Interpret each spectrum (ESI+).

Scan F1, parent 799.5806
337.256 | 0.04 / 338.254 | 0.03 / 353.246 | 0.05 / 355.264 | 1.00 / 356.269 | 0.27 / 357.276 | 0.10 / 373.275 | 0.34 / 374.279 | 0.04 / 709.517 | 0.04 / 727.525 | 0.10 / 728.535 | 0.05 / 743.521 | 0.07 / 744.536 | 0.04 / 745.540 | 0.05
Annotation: Tentatively CC(CCC(=O)OC1CCC2(C)C(C1)CC(O)C1C2CC(O)C2(C)C(C(C)CCC(=O)O)CCC12)C1CCC2C3C(O)CC4CC(O)CCC4(C)C3CC(O)C12C or a related isomer (C48H78O9, [M+H]+). Observed at 7.1 min.
Possible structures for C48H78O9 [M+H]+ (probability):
CC(CCC(=O)OC1CCC2(C)C(C1)CC(O)C1C2CC(O)C2(C)C(C(C)CCC(=O)O)CCC12)C1CCC2C3C(O)CC4CC(O)CCC4(C)C3CC(O)C12C (0.38)
CC(CCC(=O)OC(=O)CCC(C)C1CCC2C3C(O)CC4CC(O)CCC4(C)C3CC(O)C12C)C1CCC2C3C(O)CC4CC(O)CCC4(C)C3CC(O)C12C (0.32)
none of these (0.30)
Peaks:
353.246 C24H33O2+
355.264 C24H35O2+
357.276 C24H37O2+
373.275 C24H37O3+
727.525 C48H71O5+ loss of H8O4
745.540 C48H73O6+ loss of 3 H2O

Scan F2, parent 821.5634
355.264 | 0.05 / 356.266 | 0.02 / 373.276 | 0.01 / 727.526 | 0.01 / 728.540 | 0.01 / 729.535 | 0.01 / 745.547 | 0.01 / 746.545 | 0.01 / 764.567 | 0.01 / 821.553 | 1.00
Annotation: C48H78NaO9+; most likely C48H78O9 as [M+Na]+. No structure assigned. Another ion of the same compound would help confirm this. Observed at 7.4 min.
Peaks:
355.264 C24H35O2+
373.276 C24H37O3+
821.553 C48H78NaO9+ (precursor)

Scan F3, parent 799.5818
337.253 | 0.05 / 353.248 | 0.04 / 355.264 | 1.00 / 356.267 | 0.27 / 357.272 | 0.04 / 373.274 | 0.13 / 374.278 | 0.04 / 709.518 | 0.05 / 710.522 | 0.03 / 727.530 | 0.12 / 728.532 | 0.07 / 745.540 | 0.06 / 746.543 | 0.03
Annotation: C48H79O9+; most likely C48H78O9 as [M+H]+. No structure assigned. A better scan would help confirm this. Observed at 7.4 min.
Possible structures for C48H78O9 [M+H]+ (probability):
CC(CCC(=O)OC1CCC2(C)C(C1)CC(O)C1C2CC(O)C2(C)C(C(C)CCC(=O)O)CCC12)C1CCC2C3C(O)CC4CC(O)CCC4(C)C3CC(O)C12C (0.35)
CC(CCC(=O)OC(=O)CCC(C)C1CCC2C3C(O)CC4CC(O)CCC4(C)C3CC(O)C12C)C1CCC2C3C(O)CC4CC(O)CCC4(C)C3CC(O)C12C (0.05)
none of these (0.60)
Peaks:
355.264 C24H35O2+
373.274 C24H37O3+
727.530 C48H71O5+ loss of H8O4
745.540 C48H73O6+ loss of 3 H2O

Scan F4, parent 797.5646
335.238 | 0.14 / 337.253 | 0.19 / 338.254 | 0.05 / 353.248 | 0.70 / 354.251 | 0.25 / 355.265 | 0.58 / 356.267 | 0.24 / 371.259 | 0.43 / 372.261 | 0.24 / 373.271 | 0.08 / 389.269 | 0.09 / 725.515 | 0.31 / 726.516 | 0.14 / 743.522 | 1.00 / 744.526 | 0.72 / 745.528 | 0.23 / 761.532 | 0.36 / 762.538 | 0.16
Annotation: Tentative composition C48H77O9+. Observed at 7.0 min.
Possible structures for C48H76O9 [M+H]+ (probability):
CC(CCC(=O)OC1CCC2(C)C(C1)CC(O)C1C2CC(O)C2(C)C(C(C)CCC(=O)O)CCC12)C1CCC2C3C(=O)CC4CC(O)CCC4(C)C3CC(O)C12C (in silico) (0.19)
none of these (0.81)
Peaks:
355.265 C24H35O2+
371.259 C24H35O3+
373.271 C24H37O3+
389.269 C24H37O4+
725.515 C48H69O5+ loss of H8O4
743.522 C48H71O6+ loss of 3 H2O
761.532 C48H73O7+ loss of 2 H2O

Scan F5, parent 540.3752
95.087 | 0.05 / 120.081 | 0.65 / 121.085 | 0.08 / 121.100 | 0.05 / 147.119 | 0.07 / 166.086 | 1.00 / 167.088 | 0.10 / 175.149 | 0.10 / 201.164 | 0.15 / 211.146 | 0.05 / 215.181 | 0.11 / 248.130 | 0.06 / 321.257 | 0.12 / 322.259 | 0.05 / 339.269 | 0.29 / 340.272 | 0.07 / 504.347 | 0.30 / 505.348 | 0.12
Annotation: Likely Phe-DCA, CC(CCC(=O)NC(Cc1ccccc1)C(=O)O)C1CCC2C3CCC4CC(O)CCC4(C)C3CC(O)C12C (C33H49NO5, [M+H]+). Likely class: Steroids and steroid derivatives. Observed at 6.2 min.
Possible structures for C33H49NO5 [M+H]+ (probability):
Phe-DCA, CC(CCC(=O)NC(Cc1ccccc1)C(=O)O)C1CCC2C3CCC4CC(O)CCC4(C)C3CC(O)C12C (0.71)
Phenylalanine conjugated chenodeoxycholic acid, CC(CCC(=O)NC(Cc1ccccc1)C(=O)O)C1CCC2C3C(O)CC4CC(O)CCC4(C)C3CCC12C (0.04)
none of these (0.25)
Peaks:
95.087 C7H11+
120.081 C8H10N+ phenylalanine immonium
121.100 C9H13+
166.086 C9H12NO2+ (piece *NC(Cc1ccccc1)C(=O)O)
201.164 C15H21+
211.146 C16H19+
215.181 C16H23+
321.257 C24H33+
339.269 C24H35O+
504.347 C33H46NO3+ loss of 2 H2O

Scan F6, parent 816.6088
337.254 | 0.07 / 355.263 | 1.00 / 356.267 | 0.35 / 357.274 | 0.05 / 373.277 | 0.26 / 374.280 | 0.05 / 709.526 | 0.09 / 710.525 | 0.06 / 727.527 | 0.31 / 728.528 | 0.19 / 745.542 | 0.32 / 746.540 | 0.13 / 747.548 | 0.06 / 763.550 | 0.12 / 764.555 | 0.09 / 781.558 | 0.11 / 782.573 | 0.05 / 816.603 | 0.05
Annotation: Tentative composition C48H82NO9+. Observed at 7.4 min.
Peaks:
355.263 C24H35O2+
357.274 C24H37O2+
709.526 C41H73O9+
727.527 C48H71O5+ loss of H11NO4
728.528 C47H70NO5+ loss of CH12O4
745.542 C48H73O6+ loss of H9NO3
763.550 C48H75O7+ loss of 2 H2O + NH3
781.558 C48H77O8+ loss of H2O + NH3
816.603 C48H82NO9+ (precursor)

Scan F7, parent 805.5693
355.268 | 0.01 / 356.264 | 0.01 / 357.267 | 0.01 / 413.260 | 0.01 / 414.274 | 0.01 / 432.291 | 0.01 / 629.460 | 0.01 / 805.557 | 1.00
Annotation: Tentative composition C48H78NaO8+. Another ion of the same compound would help confirm this. Observed at 8.1 min.

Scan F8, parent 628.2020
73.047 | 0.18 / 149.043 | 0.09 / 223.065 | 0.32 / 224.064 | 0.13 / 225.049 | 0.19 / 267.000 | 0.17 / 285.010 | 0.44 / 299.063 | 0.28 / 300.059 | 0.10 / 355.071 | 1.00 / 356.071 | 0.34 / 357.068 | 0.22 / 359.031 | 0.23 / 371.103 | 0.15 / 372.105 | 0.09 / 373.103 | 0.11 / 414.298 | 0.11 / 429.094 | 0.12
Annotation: Likely siloxane background ion. A better scan would help confirm this. Observed at 9.0 min.

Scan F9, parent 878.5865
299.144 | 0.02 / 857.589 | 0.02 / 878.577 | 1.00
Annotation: C50H81NNaO10+; most likely C50H81NO10 as [M+Na]+. No structure assigned. Another ion of the same compound would help confirm this. Observed at 6.8 min.

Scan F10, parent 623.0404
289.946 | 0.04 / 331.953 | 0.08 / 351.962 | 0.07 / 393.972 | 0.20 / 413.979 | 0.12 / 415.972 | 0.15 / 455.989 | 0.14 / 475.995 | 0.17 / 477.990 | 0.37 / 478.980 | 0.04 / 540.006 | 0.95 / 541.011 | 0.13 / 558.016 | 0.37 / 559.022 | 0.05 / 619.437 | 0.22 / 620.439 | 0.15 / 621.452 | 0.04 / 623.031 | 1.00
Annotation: Likely inorganic or metal-containing ion. A better scan would help confirm this. Observed at 7.5 min.

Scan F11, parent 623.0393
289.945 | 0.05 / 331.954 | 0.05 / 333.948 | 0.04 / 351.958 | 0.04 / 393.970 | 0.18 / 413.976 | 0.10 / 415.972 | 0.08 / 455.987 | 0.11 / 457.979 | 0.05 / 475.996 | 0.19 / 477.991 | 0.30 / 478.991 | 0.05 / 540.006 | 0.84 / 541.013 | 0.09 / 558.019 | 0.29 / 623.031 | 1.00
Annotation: Likely inorganic or metal-containing ion. A better scan would help confirm this. Observed at 8.6 min.

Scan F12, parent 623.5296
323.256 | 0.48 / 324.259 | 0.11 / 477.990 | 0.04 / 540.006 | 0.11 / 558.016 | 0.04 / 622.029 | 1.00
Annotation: Ion formula C36H72NaO6+; adduct and structure open. A better scan would help confirm this. Much of the strong signal is not assigned to this ion. Observed at 7.2 min.

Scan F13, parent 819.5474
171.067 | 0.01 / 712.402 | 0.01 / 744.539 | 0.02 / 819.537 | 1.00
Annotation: Tentative composition C48H76NaO9+. A better scan would help confirm this. Observed at 7.0 min.

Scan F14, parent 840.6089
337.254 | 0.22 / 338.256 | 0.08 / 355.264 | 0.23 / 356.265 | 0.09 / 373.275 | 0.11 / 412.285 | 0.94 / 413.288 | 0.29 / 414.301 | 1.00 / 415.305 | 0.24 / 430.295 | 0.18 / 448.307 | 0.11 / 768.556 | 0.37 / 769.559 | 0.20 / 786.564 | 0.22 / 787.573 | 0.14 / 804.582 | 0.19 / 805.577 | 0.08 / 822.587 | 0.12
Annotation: C50H82NO9+; most likely C50H81NO9 as [M+H]+. No structure assigned. Observed at 7.5 min.
Possible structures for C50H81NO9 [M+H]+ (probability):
CC(CCC(=O)OC1CCC2(C)C(C1)CC(O)C1C2CC(O)C2(C)C(C(C)CCC(=O)NCC(=O)O)CCC12)C1CCC2C3C(O)CC4CC(O)CCC4(C)C3CCC12C (in silico) (0.08)
CC(CCC(=O)O)C1CCC2C3C(O)CC4CC(OC(=O)CNC(=O)CCC(C)C5CCC6C7C(O)CC8CC(O)CCC8(C)C7CC(O)C56C)CCC4(C)C3CCC12C (in silico) (0.04)
CC(CCC(=O)NCC(=O)O)C1CCC2C3C(O)CC4CC(OC(=O)CCC(C)C5CCC6C7C(O)CC8CC(O)CCC8(C)C7CC(O)C56C)CCC4(C)C3CCC12C (in silico) (0.04)
none of these (0.84)
Peaks:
355.264 C24H35O2+
414.301 C26H40NO3+
430.295 C26H40NO4+
448.307 C26H42NO5+
768.556 C50H74NO5+ loss of H8O4
769.559 C47H77O8+ loss of C3H5NO
786.564 C50H76NO6+ loss of 3 H2O
787.573 C47H79O9+ loss of C3H3N
804.582 C50H78NO7+ loss of 2 H2O
822.587 C50H80NO8+ loss of H2O

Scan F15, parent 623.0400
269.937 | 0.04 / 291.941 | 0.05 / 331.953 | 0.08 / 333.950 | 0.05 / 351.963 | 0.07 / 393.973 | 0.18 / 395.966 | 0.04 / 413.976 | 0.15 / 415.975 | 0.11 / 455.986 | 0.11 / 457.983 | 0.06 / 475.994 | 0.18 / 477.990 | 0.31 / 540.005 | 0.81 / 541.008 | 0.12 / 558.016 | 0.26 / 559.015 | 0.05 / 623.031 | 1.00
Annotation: Likely inorganic or metal-containing ion. A better scan would help confirm this. Observed at 6.0 min.

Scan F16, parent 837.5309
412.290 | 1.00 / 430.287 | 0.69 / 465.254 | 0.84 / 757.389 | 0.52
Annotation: Tentative composition C48H78KO9+. Another ion of the same compound would help confirm this. Observed at 7.5 min.
Peaks:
465.254 C24H42KO6+

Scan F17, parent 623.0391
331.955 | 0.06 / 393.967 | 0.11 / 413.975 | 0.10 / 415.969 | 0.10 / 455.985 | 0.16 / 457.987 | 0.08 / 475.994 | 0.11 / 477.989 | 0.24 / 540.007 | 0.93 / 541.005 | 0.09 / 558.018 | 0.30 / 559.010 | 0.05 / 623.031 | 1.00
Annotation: Likely inorganic or metal-containing ion. A better scan would help confirm this. Observed at 7.0 min.

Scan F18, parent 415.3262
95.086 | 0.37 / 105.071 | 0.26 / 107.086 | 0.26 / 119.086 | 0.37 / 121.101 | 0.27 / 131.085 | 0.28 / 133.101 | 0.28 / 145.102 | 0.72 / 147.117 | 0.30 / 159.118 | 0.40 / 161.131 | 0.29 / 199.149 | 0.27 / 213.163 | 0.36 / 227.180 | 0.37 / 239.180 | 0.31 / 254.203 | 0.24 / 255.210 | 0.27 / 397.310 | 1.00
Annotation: Likely trihydroxycholestanoic acid, CC(CCCC(C)C1CCC2C3C(O)CC4CC(O)CCC4(C)C3CC(O)C12C)C(=O)O or a close isomer (C27H46O5, [M+H-2H2O]+). Observed at 6.1 min.
Possible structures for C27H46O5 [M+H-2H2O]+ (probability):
trihydroxycholestanoic acid, CC(CCCC(C)C1CCC2C3C(O)CC4CC(O)CCC4(C)C3CC(O)C12C)C(=O)O (0.21)
CC(CCCC(C)C1CC(O)C2C3C(O)CC4CC(O)CCC4(C)C3CCC12C)C(=O)O (0.06)
CCC1C(O)C2C(CC(O)C3(C)C(C(C)CC(C)C(=O)O)CCC23)C2(C)CCC(O)CC12 (0.04)
none of these (0.69)
Peaks:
95.086 C7H11+
105.071 C8H9+
107.086 C8H11+
119.086 C9H11+
121.101 C9H13+
131.085 C10H11+
133.101 C10H13+
145.102 C11H13+
147.117 C11H15+
161.131 C12H17+
199.149 C15H19+
213.163 C16H21+
227.180 C17H23+
239.180 C18H23+
255.210 C19H27+
397.310 C27H41O2+ loss of H2O

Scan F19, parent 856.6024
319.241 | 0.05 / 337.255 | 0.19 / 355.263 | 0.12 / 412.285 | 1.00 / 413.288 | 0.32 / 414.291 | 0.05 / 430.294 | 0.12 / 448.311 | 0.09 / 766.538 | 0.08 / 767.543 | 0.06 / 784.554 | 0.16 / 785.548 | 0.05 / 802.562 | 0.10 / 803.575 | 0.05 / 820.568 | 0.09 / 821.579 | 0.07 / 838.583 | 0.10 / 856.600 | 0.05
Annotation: Tentatively CC(CCC(=O)OC1CCC2(C)C(C1)CC(O)C1C2CC(O)C2(C)C(C(C)CCC(=O)NCC(=O)O)CCC12)C1CCC2C3C(O)CC4CC(O)CCC4(C)C3CC(O)C12C or a related isomer (C50H81NO10, [M+H]+). Likely class: Steroids and steroid derivatives. Observed at 6.8 min.
Possible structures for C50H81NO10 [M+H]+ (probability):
CC(CCC(=O)OC1CCC2(C)C(C1)CC(O)C1C2CC(O)C2(C)C(C(C)CCC(=O)NCC(=O)O)CCC12)C1CCC2C3C(O)CC4CC(O)CCC4(C)C3CC(O)C12C (0.31)
CC(CCC(=O)NCC(=O)OC1CCC2(C)C(C1)CC(O)C1C2CC(O)C2(C)C(C(C)CCC(=O)O)CCC12)C1CCC2C3C(O)CC4CC(O)CCC4(C)C3CC(O)C12C (0.27)
none of these (0.42)
Peaks:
319.241 C24H31+
337.255 C17H37O6+
355.263 C24H35O2+
430.294 C26H40NO4+
767.543 C47H75O8+ loss of C3H7NO2
784.554 C50H74NO6+ loss of H8O4
785.548 C47H77O9+ loss of C3H5NO
802.562 C50H76NO7+ loss of 3 H2O
820.568 C50H78NO8+ loss of 2 H2O
838.583 C50H80NO9+ loss of H2O

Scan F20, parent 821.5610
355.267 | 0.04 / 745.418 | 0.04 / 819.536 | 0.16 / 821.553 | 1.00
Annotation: Tentative composition C48H78NaO9+. Another ion of the same compound would help confirm this. Observed at 7.1 min.

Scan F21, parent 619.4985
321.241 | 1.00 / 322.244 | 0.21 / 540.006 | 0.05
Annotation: Tentative composition C36H68NaO6+. A better scan would help confirm this. Observed at 7.4 min.

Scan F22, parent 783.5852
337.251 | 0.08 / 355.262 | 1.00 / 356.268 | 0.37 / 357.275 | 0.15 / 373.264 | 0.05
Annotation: Tentative composition C48H79O8+. Observed at 7.5 min.
Possible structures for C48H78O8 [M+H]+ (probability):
CC(CCC(=O)O)C1CCC2C3C(O)CC4CC(OC(=O)CCC(C)C5CCC6C7C(O)CC8CC(O)CCC8(C)C7CC(O)C56C)CCC4(C)C3CCC12C (0.25)
CC(CCC(=O)OC(=O)CCC(C)C1CCC2C3C(O)CC4CC(O)CCC4(C)C3CC(O)C12C)C1CCC2C3C(O)CC4CC(O)CCC4(C)C3CCC12C (0.16)
CC(CCC(=O)OC1CCC2(C)C(C1)CC(O)C1C2CC(O)C2(C)C(C(C)CCC(=O)O)CCC12)C1CCC2C3C(O)CC4CC(O)CCC4(C)C3CCC12C (0.12)
CC(CCC(=O)OC1CCC2(C)C(C1)CC(O)C1C2CC(O)C2(C)C(C(C)CCC(=O)O)CCC12)C1CCC2C3CCC4CC(O)CCC4(C)C3CC(O)C12C (0.05)
none of these (0.42)
Peaks:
337.251 C24H33O+
355.262 C24H35O2+
357.275 C24H37O2+

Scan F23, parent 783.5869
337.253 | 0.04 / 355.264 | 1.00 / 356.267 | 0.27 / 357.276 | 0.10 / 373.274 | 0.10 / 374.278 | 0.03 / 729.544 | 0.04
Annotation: Tentative composition C48H79O8+. Observed at 8.1 min.
Possible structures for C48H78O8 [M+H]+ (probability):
CC(CCC(=O)O)C1CCC2C3C(O)CC4CC(OC(=O)CCC(C)C5CCC6C7C(O)CC8CC(O)CCC8(C)C7CC(O)C56C)CCC4(C)C3CCC12C (0.25)
CC(CCC(=O)OC(=O)CCC(C)C1CCC2C3C(O)CC4CC(O)CCC4(C)C3CC(O)C12C)C1CCC2C3C(O)CC4CC(O)CCC4(C)C3CCC12C (0.16)
CC(CCC(=O)OC1CCC2(C)C(C1)CC(O)C1C2CC(O)C2(C)C(C(C)CCC(=O)O)CCC12)C1CCC2C3C(O)CC4CC(O)CCC4(C)C3CCC12C (0.12)
CC(CCC(=O)OC1CCC2(C)C(C1)CC(O)C1C2CC(O)C2(C)C(C(C)CCC(=O)O)CCC12)C1CCC2C3CCC4CC(O)CCC4(C)C3CC(O)C12C (0.05)
none of these (0.42)
Peaks:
355.264 C24H35O2+
357.276 C24H37O2+
373.274 C24H37O3+
729.544 C48H73O5+ loss of 3 H2O

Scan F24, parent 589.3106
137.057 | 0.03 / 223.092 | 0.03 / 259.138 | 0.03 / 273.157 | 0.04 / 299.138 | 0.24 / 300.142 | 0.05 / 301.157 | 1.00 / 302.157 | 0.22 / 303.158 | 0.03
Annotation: Tentative composition C33H41N4O6+. A better scan would help confirm this. Observed at 9.1 min.
Peaks:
299.138 C17H19N2O3+
301.157 C22H21O+

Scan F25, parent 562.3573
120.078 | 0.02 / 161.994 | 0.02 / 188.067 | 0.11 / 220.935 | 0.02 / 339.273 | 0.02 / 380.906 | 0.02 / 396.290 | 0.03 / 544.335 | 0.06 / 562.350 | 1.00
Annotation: Tentatively Phenylalanine conjugated chenodeoxycholic acid, CC(CCC(=O)NC(Cc1ccccc1)C(=O)O)C1CCC2C3C(O)CC4CC(O)CCC4(C)C3CCC12C or a related isomer (C33H49NO5, [M+Na]+). A better scan would help confirm this. Observed at 6.2 min.
Peaks:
120.078 C6H11NNa+
188.067 C9H11NNaO2+
544.335 C33H47NNaO4+ loss of H2O
562.350 C33H49NNaO5+ (precursor)

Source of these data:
Sample origin: Homo sapiens
Instrument: maXis
Preparation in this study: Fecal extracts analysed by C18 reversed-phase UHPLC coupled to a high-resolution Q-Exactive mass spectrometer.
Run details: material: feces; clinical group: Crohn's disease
Title: IBD Severity Part 2 Human Samples
Tags: Human, IBD, Fecal, Serum
Accession: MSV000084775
